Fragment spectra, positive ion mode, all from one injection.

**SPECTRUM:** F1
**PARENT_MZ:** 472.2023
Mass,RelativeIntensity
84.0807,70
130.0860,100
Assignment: Best ion formula, uncertain: C18H34NO13+. Energy setting: 27.5.
Fragment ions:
84.0807 C5H10N+
130.0860 C6H12NO2+

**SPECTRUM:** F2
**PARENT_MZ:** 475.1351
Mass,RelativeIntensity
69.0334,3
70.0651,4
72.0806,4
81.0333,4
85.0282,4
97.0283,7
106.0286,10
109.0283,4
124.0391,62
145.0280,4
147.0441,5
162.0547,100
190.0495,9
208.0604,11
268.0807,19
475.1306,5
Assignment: By mass alone: 124.0391 C6H6NO2+, 97.0283 C5H5O2+. Tentative formulas, best first: C22H23N2O10+ (100% of fragment height). Energy setting: 27.5.

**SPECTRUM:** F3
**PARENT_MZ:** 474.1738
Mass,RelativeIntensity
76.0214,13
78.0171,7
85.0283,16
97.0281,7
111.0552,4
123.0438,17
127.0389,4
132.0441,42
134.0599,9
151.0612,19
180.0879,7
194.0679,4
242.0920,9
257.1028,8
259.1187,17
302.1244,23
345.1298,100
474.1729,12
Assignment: [M+H]+ of C20H23N7O7; best candidate, uncertain: Folinic acid, Nc1nc(=O)c2c([nH]1)NCC(CNc1ccc(C(=O)NC(CCC(=O)O)C(=O)O)cc1)N2C=O. Energy setting: 27.5.
Ranked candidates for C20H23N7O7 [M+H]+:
Folinic acid, Nc1nc(=O)c2c([nH]1)NCC(CNc1ccc(C(=O)NC(CCC(=O)O)C(=O)O)cc1)N2C=O (68%)
other (32%)
Fragment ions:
85.0283 C4H5O2+
97.0281 C5H5O2+
123.0438 C7H7O2+
127.0389 C6H7O3+
132.0441 C8H6NO+
134.0599 C8H8NO+
151.0612 C6H7N4O+
180.0879 C7H10N5O+
242.0920 C13H12N3O2+
257.1028 C13H13N4O2+
259.1187 C13H15N4O2+
302.1244 C14H16N5O3+
345.1298 C15H17N6O4+
474.1729 C20H24N7O7+ precursor

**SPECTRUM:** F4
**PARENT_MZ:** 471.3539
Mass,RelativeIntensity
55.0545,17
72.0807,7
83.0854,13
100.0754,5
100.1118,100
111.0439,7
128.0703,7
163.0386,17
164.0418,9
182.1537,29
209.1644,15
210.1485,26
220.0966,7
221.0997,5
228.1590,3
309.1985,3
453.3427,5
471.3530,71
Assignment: [M+H]+ of C24H46N4O5; best candidate, uncertain: NCCCCCCNC(=O)CCCCC(=O)NCCCCCCNC(=O)CCCCC(=O)O. Energy setting: 27.5.
Ranked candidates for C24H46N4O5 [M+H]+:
NCCCCCCNC(=O)CCCCC(=O)NCCCCCCNC(=O)CCCCC(=O)O (62%)
other (38%)
Fragment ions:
55.0545 C4H7+
72.0807 C4H10N+
83.0854 C6H11+
100.0754 C5H10NO+
100.1118 C6H14N+
111.0439 C6H7O2+
128.0703 C6H10NO2+
163.0386 C9H7O3+
182.1537 C11H20NO+
209.1644 C12H21N2O+
210.1485 C12H20NO2+
220.0966 C12H14NO3+
453.3427 C24H45N4O4+ (loss of H2O)
471.3530 C24H47N4O5+ precursor

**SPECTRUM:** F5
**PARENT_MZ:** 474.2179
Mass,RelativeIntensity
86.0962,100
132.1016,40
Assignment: By mass alone: 132.1016 C6H14NO2+, 86.0962 C5H12N+. Tentative formulas, best first: C18H36NO13+ (87% of fragment height). Energy setting: 27.5.

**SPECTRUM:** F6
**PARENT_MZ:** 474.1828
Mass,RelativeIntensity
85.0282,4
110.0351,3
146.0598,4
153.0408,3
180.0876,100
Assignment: Unassigned. Energy setting: 27.5.

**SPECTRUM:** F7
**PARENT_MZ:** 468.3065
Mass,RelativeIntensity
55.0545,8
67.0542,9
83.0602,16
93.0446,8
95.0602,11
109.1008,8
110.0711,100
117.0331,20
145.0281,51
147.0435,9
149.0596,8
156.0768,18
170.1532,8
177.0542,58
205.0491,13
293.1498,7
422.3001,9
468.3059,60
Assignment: Best ion formula, uncertain: C24H42N3O6+. Energy setting: 27.5.
Fragment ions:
55.0545 C4H7+
67.0542 C5H7+
83.0602 C4H7N2+
93.0446 C5H5N2+
95.0602 C5H7N2+
109.1008 C8H13+
110.0711 C5H8N3+
117.0331 C8H5O+
145.0281 C9H5O2+
147.0435 C9H7O2+
149.0596 C9H9O2+
156.0768 C6H10N3O2+
170.1532 C10H20NO+
177.0542 C10H9O3+
205.0491 C11H9O4+
293.1498 C15H21N2O4+
422.3001 C23H40N3O4+ (loss of CH2O2)
468.3059 C24H42N3O6+ precursor

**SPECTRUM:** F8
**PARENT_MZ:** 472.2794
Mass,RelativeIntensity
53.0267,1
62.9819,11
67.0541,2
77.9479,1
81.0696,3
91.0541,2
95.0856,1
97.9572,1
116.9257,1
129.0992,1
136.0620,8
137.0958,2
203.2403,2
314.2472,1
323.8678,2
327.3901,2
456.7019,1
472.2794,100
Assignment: By mass alone: 137.0958 C9H13O+, 136.0620 C5H6N5+, 95.0856 C7H11+, 91.0541 C7H7+, 81.0696 C6H9+, 67.0541 C5H7+. Energy setting: 27.5.

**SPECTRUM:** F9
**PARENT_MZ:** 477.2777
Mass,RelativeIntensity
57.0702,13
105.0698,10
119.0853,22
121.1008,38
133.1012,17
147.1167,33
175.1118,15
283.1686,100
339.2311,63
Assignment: By mass alone: 147.1167 C11H15+, 133.1012 C10H13+, 121.1008 C9H13+, 119.0853 C9H11+, 105.0698 C8H9+, 57.0702 C4H9+. Tentative formulas, best first: C34H37O2+ (91% of fragment height). Energy setting: 27.5.

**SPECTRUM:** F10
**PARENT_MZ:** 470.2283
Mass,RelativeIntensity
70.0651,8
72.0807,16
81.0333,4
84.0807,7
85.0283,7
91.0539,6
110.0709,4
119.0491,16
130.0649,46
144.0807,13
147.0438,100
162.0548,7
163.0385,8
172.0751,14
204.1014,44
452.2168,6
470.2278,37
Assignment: Tentative formulas, best first: C25H32N3O6+ (100% of fragment height). The first would be C25H31N3O6 as [M+H]+. Under C25H32N3O6+: fragment formulas: 452.2168 C25H30N3O5+, 204.1014 C12H14NO2+, 172.0751 C11H10NO+, 163.0385 C9H7O3+, 162.0548 C9H8NO2+, 147.0438 C9H7O2+, 144.0807 C10H10N+, 130.0649 C9H8N+, 119.0491 C8H7O+, 91.0539 C7H7+, 85.0283 C4H5O2+, 84.0807 C5H10N+, 81.0333 C5H5O+, 72.0807 C4H10N+, 70.0651 C4H8N+. Energy setting: 27.5.

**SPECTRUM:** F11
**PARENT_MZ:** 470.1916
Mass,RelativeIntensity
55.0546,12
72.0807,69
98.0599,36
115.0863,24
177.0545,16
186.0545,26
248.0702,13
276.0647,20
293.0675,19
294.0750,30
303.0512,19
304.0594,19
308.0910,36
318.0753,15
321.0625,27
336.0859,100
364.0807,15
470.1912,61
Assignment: Best ion formula, uncertain: C24H28N3O7+. Energy setting: 27.5.
Fragment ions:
55.0546 C4H7+
72.0807 C4H10N+
98.0599 C5H8NO+
115.0863 C5H11N2O+
177.0545 C10H9O3+
186.0545 C11H8NO2+
248.0702 C16H10NO2+
276.0647 C17H10NO3+
293.0675 C17H11NO4+•
294.0750 C17H12NO4+
308.0910 C18H14NO4+
321.0625 C18H11NO5+•
336.0859 C19H14NO5+
470.1912 C24H28N3O7+ precursor

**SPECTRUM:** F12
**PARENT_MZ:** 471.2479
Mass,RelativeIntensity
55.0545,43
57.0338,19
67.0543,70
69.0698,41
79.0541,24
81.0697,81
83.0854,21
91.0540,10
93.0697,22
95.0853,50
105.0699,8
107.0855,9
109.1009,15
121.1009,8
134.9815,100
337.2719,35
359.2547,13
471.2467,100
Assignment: Tentatively CCCCCC=CCC=CCCCCCCCC(=O)OCC(O)COP(=O)(O)OC or a related isomer (C22H41O7P, [M+Na]+). Likely class: Glycerophospholipids. Energy setting: 27.5.
Ranked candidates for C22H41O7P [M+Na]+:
CCCCCC=CCC=CCCCCCCCC(=O)OCC(O)COP(=O)(O)OC (57%)
CCCCCC=CCC=CCCCCCCCC(=O)OC(CO)COP(=O)(O)OC (in silico) (4%)
other (39%)
Fragment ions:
55.0545 C4H7+
57.0338 C3H5O+
67.0543 C5H7+
69.0698 C5H9+
79.0541 C6H7+
81.0697 C6H9+
83.0854 C6H11+
91.0540 C7H7+
93.0697 C7H9+
95.0853 C7H11+
105.0699 C8H9+
107.0855 C8H11+
109.1009 C8H13+
121.1009 C9H13+
134.9815 CH5NaO4P+
337.2719 C19H38NaO3+
359.2547 C21H36NaO3+
471.2467 C22H41NaO7P+ precursor

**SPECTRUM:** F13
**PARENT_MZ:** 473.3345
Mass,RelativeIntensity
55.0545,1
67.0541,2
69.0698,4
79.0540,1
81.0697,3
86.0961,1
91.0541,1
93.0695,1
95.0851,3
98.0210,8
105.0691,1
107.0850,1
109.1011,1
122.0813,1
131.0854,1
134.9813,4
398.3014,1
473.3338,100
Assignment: Precursor loses C2H5NO2 to 398.3014. By mass alone: 131.0854 C10H11+, 122.0813 C4H12NO3+, 109.1011 C8H13+, 107.0850 C8H11+, 105.0691 C8H9+, 95.0851 C7H11+, 93.0695 C7H9+, 91.0541 C7H7+, 86.0961 C5H12N+, 81.0697 C6H9+, 79.0540 C6H7+, 69.0698 C5H9+, 67.0541 C5H7+, 55.0545 C4H7+. Energy setting: 27.5.

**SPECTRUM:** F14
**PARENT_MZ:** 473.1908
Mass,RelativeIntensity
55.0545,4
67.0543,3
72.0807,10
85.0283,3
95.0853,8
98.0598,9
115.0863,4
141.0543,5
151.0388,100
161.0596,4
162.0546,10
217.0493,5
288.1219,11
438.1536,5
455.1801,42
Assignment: Likely formula C24H28N2O8 ([M+H]+, ion C24H29N2O8+). Energy setting: 27.5.
Fragment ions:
55.0545 C4H7+
72.0807 C4H10N+
95.0853 C7H11+
98.0598 C5H8NO+
115.0863 C5H11N2O+
141.0543 C7H9O3+
151.0388 C8H7O3+
161.0596 C10H9O2+
162.0546 C9H8NO2+
217.0493 C12H9O4+
288.1219 C16H18NO4+
438.1536 C24H24NO7+ (loss of H2O + NH3)
455.1801 C24H27N2O7+ (loss of H2O)

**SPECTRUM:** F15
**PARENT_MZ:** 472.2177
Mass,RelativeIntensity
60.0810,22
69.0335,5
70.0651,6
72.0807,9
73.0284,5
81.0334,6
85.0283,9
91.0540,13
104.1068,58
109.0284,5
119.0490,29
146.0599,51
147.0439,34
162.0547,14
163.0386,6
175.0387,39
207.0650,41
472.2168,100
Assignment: Best ion formula, uncertain: C22H34NO10+. Energy setting: 27.5.
Fragment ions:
69.0335 C4H5O+
73.0284 C3H5O2+
81.0334 C5H5O+
85.0283 C4H5O2+
91.0540 C7H7+
109.0284 C6H5O2+
119.0490 C8H7O+
147.0439 C9H7O2+
162.0547 C9H8NO2+
163.0386 C9H7O3+
175.0387 C10H7O3+
207.0650 C11H11O4+
472.2168 C22H34NO10+ precursor

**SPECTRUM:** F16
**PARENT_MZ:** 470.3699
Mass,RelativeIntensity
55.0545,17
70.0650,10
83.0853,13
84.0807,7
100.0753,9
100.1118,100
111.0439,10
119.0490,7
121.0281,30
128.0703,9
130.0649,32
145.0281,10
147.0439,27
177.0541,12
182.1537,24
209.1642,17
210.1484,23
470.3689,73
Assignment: By mass alone: 130.0649 C9H8N+, 128.0703 C6H10NO2+, 111.0439 C6H7O2+, 100.1118 C6H14N+, 100.0753 C5H10NO+, 84.0807 C5H10N+, 83.0853 C6H11+, 70.0650 C4H8N+, 55.0545 C4H7+. Energy setting: 27.5.

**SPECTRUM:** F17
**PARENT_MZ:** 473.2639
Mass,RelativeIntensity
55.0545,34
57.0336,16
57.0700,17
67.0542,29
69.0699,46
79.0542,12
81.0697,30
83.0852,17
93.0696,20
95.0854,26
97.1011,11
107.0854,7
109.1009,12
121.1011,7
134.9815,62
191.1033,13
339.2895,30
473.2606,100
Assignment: Best ion formula, uncertain: C22H43NaO7P+. This spectrum alone may not be enough to confirm it. Energy setting: 27.5.
Ranked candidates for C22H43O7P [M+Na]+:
CCCCCCCCC=CCCCCCCCC(=O)OCC(O)COP(=O)(O)OC (28%)
CCCCCCCCC=CCCCCCCCC(=O)OC(CO)COP(=O)(O)OC (21%)
other (51%)
Fragment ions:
55.0545 C4H7+
57.0336 C3H5O+
57.0700 C4H9+
67.0542 C5H7+
69.0699 C5H9+
79.0542 C6H7+
81.0697 C6H9+
83.0852 C6H11+
93.0696 C7H9+
95.0854 C7H11+
97.1011 C7H13+
107.0854 C8H11+
109.1009 C8H13+
121.1011 C9H13+
134.9815 CH5NaO4P+
191.1033 C10H16NaO2+
339.2895 C21H39O3+
473.2606 C22H43NaO7P+ precursor

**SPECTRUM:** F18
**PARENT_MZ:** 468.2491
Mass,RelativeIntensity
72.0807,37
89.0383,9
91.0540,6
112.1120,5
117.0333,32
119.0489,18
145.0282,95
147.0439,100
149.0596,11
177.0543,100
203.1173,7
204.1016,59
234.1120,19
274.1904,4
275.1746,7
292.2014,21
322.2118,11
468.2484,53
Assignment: Tentatively COc1cc(C=CC(=O)NCCCNCCCCNC(=O)C=Cc2ccc(O)cc2)ccc1O or a related isomer (C26H33N3O5, [M+H]+). Likely class: Cinnamic acids and derivatives. Energy setting: 27.5.
Ranked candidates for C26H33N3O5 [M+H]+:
COc1cc(C=CC(=O)N(CCCCN)CCCNC(=O)C=Cc2ccc(O)cc2)ccc1O (18%)
COc1cc(C=CC(=O)NCCCN(CCCCN)C(=O)C=Cc2ccc(O)cc2)ccc1O (10%)
COc1cc(C=CC(=O)NCCCCNCCCNC(=O)C=Cc2ccc(O)cc2)ccc1O (4%)
COc1cc(C=CC(=O)NCCCNCCCCNC(=O)C=Cc2ccc(O)cc2)ccc1O (4%)
other (64%)
Fragment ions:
72.0807 C4H10N+
89.0383 C7H5+
91.0540 C7H7+
112.1120 C7H14N+
117.0333 C8H5O+
119.0489 C8H7O+
145.0282 C9H5O2+
147.0439 C9H7O2+
149.0596 C9H9O2+
177.0543 C10H9O3+
203.1173 C12H15N2O+
204.1016 C12H14NO2+
234.1120 C13H16NO3+
275.1746 C16H23N2O2+
292.2014 C16H26N3O2+
322.2118 C17H28N3O3+
468.2484 C26H34N3O5+ precursor

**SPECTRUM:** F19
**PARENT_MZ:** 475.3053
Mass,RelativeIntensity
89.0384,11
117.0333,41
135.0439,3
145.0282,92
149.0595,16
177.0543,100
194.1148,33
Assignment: Best ion formula, uncertain: C28H43O6+. Likely class: Cinnamic acids and derivatives. Energy setting: 27.5.
Fragment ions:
89.0384 C7H5+
117.0333 C8H5O+
145.0282 C9H5O2+
149.0595 C9H9O2+
177.0543 C10H9O3+

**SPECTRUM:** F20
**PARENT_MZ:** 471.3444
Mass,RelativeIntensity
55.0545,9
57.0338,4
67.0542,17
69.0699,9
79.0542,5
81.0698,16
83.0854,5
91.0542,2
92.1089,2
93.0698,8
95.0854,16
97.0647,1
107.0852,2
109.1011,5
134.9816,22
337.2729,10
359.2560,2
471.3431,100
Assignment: By mass alone: 109.1011 C8H13+, 107.0852 C8H11+, 97.0647 C6H9O+, 95.0854 C7H11+, 93.0698 C7H9+, 91.0542 C7H7+, 83.0854 C6H11+, 81.0698 C6H9+, 79.0542 C6H7+, 69.0699 C5H9+, 67.0542 C5H7+, 57.0338 C3H5O+, 55.0545 C4H7+. Energy setting: 27.5.

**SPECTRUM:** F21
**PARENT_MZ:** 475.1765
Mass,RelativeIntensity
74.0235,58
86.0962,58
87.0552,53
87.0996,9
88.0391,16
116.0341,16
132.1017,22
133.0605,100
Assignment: By mass alone: 132.1017 C6H14NO2+, 116.0341 C4H6NO3+, 88.0391 C3H6NO2+, 87.0552 C3H7N2O+, 86.0962 C5H12N+, 74.0235 C2H4NO2+. Tentative formulas, best first: C16H31N2O14+ (92% of fragment height); C29H23N4O3+ (90% of fragment height). Energy setting: 27.5.

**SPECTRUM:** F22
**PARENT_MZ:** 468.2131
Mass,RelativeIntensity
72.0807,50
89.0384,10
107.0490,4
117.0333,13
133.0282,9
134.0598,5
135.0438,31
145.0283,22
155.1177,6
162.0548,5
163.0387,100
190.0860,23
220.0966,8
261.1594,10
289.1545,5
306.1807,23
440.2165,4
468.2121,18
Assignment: Best ion formula, uncertain: C25H30N3O6+. Energy setting: 27.5.
Fragment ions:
72.0807 C4H10N+
89.0384 C7H5+
107.0490 C7H7O+
117.0333 C8H5O+
133.0282 C8H5O2+
134.0598 C8H8NO+
135.0438 C8H7O2+
145.0283 C9H5O2+
155.1177 C8H15N2O+
162.0548 C9H8NO2+
163.0387 C9H7O3+
190.0860 C11H12NO2+
220.0966 C12H14NO3+
261.1594 C15H21N2O2+
289.1545 C16H21N2O3+
306.1807 C16H24N3O3+
440.2165 C24H30N3O5+ (loss of CO)
468.2121 C25H30N3O6+ precursor

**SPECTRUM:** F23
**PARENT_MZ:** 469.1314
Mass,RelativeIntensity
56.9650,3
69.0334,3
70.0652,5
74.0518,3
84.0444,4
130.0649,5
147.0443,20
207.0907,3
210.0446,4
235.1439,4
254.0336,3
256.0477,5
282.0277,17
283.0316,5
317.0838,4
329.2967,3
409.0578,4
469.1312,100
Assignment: By mass alone: 130.0649 C9H8N+, 84.0444 C4H6NO+, 70.0652 C4H8N+, 69.0334 C4H5O+. Energy setting: 27.5.

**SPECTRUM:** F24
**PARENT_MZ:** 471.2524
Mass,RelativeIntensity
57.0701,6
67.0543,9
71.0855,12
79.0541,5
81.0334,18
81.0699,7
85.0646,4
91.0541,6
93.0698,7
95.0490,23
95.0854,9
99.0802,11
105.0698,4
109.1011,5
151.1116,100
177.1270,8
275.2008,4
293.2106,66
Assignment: Tentative formulas, best first: C31H35O4+ (100% of fragment height). The first would be C31H34O4 as [M+H]+. Under C31H35O4+: main product ions: 275.2008 C18H27O2+, 177.1270 C12H17O+, 151.1116 C10H15O+, 109.1011 C8H13+, 99.0802 C6H11O+, 95.0854 C7H11+, 95.0490 C6H7O+, 93.0698 C7H9+, 91.0541 C7H7+, 81.0699 C6H9+, 81.0334 C5H5O+, 79.0541 C6H7+, 71.0855 C5H11+, 67.0543 C5H7+, 57.0701 C4H9+. Energy setting: 27.5.

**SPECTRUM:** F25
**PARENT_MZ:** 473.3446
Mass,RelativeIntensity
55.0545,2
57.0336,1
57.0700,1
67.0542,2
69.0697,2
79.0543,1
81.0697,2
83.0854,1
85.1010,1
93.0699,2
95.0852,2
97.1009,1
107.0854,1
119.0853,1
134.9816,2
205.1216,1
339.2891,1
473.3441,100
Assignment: By mass alone: 119.0853 C9H11+, 107.0854 C8H11+, 97.1009 C7H13+, 95.0852 C7H11+, 93.0699 C7H9+, 85.1010 C6H13+, 83.0854 C6H11+, 81.0697 C6H9+, 79.0543 C6H7+, 69.0697 C5H9+, 67.0542 C5H7+, 57.0700 C4H9+, 57.0336 C3H5O+, 55.0545 C4H7+. Energy setting: 27.5.

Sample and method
Study organism: Zea mays
Instrument: Q Exactive
Dataset: Reference metabolome of Zea mays, several tissues, redundant spectra removed
